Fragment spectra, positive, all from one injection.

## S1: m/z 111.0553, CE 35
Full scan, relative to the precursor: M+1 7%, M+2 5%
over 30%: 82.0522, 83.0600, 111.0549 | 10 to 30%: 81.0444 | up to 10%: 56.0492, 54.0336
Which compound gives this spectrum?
[M+H]+ of C5H6N2O; best candidate, uncertain: Imidazole-4-acetaldehyde, O=CCc1c[nH]cn1. Likely class: Azoles. Estimated probability 0.61. Elutes at 5.8 min.
Annotated peaks: 111.0549 C5H7N2O+ (precursor); 83.0600 C4H7N2+ (loss of CO); 81.0444 C4H5N2+ (loss of CH2O); 56.0492 C3H6N+ (loss of C2HNO)
Candidates for C5H6N2O [M+H]+, with the chance of each: Imidazole-4-acetaldehyde, O=CCc1c[nH]cn1: 61%; something else: 39%

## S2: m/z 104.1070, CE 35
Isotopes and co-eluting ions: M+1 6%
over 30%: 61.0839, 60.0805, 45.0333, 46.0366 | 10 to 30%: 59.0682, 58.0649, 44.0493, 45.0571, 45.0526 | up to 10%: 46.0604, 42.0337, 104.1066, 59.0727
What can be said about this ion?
Composition C5H14NO+; not identified further. Likely class: Organonitrogen compounds. Possibly formed in the source. Estimated probability 1.00. Elutes at 5.8 min.
Annotated peaks: 104.1066 C5H14NO+ (precursor); 60.0805 C3H10N+ (loss of C2H4O); 58.0649 C3H8N+ (loss of C2H6O); 45.0333 C2H5O+ (loss of C3H9N); 44.0493 C2H6N+ (loss of C3H8O); 42.0337 C2H4N+ (loss of C3H10O)

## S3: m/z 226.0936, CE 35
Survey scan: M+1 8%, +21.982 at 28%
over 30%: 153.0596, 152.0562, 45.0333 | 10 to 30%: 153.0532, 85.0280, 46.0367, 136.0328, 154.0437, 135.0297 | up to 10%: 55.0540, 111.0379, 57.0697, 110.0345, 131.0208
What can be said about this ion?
Ion formula probably C8H12N5O3+. Likely class: Imidazopyrimidines. Estimated probability 0.85. Elutes at 5.7 min.
Annotated peaks: 152.0562 C5H6N5O+ (loss of C3H6O2); 135.0297 C5H3N4O+ (loss of C3H9NO2); 110.0345 C4H4N3O+; 85.0280 C4H5O2+; 57.0697 C4H9+; 55.0540 C4H7+; 45.0333 C2H5O+

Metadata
Source: Homo sapiens
Acquired on: Thermo Orbitrap Fusion Lumos Tribrid
Study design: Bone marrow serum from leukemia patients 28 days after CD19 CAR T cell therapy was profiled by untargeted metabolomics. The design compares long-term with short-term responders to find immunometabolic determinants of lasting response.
Method: HILIC positive
Clinical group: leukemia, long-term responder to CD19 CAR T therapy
Time: day 28 after CAR T infusion
Material: bone marrow serum
Treatment: CD19 CAR T cell therapy
Study: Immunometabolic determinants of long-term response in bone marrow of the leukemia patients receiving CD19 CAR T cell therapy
